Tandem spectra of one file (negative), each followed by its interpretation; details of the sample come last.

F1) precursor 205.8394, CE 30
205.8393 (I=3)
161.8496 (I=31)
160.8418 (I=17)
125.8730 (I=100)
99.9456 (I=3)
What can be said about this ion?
Likely inorganic or metal-containing ion. (p = 0.80). Observed at 7.7 min.

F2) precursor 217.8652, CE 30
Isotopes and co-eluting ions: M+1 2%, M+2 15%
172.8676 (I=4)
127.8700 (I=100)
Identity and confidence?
Likely inorganic or metal-containing ion. (p = 0.80). Observed at 7.7 min.

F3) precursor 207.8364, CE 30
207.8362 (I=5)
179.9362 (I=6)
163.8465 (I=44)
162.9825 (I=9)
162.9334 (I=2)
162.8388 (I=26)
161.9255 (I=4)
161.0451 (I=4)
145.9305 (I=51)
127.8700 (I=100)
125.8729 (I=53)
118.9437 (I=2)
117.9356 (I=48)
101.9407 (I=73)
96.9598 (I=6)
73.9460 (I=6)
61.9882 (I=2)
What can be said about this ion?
Likely inorganic or metal-containing ion. (p = 0.80) The spectrum may be mixed. Observed at 7.7 min.

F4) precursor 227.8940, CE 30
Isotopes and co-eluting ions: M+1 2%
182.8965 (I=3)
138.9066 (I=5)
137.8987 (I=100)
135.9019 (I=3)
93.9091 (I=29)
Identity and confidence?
Likely inorganic or metal-containing ion. (p = 0.80). Observed at 7.7 min.

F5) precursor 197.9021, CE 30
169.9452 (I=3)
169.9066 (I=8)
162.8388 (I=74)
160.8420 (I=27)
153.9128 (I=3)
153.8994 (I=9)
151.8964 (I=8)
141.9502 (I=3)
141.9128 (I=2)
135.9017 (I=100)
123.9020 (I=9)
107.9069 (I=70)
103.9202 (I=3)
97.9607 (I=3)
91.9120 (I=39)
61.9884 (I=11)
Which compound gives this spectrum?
Likely inorganic or metal-containing ion. (p = 0.80) The spectrum may be mixed. Observed at 7.7 min.

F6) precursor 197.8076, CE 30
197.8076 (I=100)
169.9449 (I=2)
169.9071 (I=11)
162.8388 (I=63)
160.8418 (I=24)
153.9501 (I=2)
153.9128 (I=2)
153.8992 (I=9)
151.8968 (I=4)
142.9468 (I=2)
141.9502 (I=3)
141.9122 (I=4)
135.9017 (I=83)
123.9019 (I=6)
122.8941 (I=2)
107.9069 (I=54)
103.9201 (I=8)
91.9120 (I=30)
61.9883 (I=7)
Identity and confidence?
Likely inorganic or metal-containing ion. (p = 0.80) The spectrum may be mixed. Observed at 7.7 min.

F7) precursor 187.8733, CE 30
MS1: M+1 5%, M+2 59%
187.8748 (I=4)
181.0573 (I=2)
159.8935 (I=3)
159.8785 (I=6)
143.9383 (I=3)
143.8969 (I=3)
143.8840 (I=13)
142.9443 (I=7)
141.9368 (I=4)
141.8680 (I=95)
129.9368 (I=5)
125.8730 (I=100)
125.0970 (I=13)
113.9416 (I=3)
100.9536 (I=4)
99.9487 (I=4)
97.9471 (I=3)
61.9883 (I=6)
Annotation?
Likely inorganic or metal-containing ion. (p = 0.80). Observed at 7.7 min.

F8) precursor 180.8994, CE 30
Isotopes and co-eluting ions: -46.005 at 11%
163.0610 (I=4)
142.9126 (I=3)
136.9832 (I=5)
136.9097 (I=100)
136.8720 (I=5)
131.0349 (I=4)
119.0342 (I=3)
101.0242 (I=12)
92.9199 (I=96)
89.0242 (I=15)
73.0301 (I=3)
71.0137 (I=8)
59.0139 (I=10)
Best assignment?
Likely inorganic or metal-containing ion. (p = 0.80). Observed at 7.7 min.

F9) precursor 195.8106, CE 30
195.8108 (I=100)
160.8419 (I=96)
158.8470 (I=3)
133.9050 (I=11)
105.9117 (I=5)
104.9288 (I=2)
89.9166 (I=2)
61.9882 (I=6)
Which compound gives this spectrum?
Likely inorganic or metal-containing ion. A better scan would help confirm this. (p = 0.78). Observed at 7.7 min.

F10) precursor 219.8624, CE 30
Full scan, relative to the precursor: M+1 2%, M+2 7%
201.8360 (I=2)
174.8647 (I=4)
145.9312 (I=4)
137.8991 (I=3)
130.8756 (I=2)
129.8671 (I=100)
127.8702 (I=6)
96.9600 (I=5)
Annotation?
Likely inorganic or metal-containing ion. (p = 0.80). Observed at 7.7 min.

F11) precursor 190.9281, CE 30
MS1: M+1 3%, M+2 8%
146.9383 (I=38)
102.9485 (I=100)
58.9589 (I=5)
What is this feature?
Likely inorganic or metal-containing ion. (p = 0.80). Observed at 7.7 min.

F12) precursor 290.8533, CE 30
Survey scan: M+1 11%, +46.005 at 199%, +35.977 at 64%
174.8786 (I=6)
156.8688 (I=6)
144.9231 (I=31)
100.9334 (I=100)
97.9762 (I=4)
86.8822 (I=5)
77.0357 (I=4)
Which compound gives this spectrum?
Likely inorganic or metal-containing ion. (p = 0.80). Observed at 7.7 min.

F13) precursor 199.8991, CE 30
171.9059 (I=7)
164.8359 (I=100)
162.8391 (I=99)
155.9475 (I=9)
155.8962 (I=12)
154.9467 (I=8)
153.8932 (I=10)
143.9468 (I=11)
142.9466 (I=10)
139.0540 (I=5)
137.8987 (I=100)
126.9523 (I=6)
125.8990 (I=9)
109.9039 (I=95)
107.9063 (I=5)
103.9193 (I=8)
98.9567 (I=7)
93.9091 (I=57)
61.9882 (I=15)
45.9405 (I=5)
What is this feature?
Likely inorganic or metal-containing ion. (p = 0.80) The spectrum may be mixed. Observed at 7.7 min.

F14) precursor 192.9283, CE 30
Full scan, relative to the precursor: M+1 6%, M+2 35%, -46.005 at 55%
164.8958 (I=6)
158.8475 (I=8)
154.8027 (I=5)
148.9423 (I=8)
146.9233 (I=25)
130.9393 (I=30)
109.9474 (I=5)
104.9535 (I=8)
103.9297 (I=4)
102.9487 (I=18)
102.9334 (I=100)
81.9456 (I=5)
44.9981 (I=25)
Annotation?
Likely inorganic or metal-containing ion. (p = 0.80). Observed at 7.7 min.

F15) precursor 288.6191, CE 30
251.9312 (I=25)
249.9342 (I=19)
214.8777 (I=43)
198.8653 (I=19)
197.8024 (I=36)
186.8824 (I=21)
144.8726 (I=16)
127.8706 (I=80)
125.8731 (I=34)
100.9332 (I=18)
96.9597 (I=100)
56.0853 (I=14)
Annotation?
Likely inorganic or metal-containing ion. (p = 0.80). Observed at 7.7 min.

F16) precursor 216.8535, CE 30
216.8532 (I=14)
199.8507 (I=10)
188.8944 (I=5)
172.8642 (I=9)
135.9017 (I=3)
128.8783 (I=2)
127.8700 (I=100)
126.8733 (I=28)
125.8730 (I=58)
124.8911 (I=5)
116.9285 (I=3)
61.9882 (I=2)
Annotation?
Likely inorganic or metal-containing ion. (p = 0.65) The spectrum may be mixed. Observed at 7.7 min.

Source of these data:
Organism: Mus musculus
Mass spectrometer: Thermo Orbitrap Exploris 120
Preparation in this study: Ileal contents extracted with 80% methanol-water by vortex and ultrasonication at low temperature; ACQUITY UPLC HSS T3 column; Thermo Orbitrap Exploris 120, DDA, positive and negative HESI modes; QC injected periodically.
This injection: time: 8 weeks; dose: 0 mg/kg; treatment: saline control (gavage); extract: 80% methanol-water; strain: C57BL/6J; material: ileal contents
Study: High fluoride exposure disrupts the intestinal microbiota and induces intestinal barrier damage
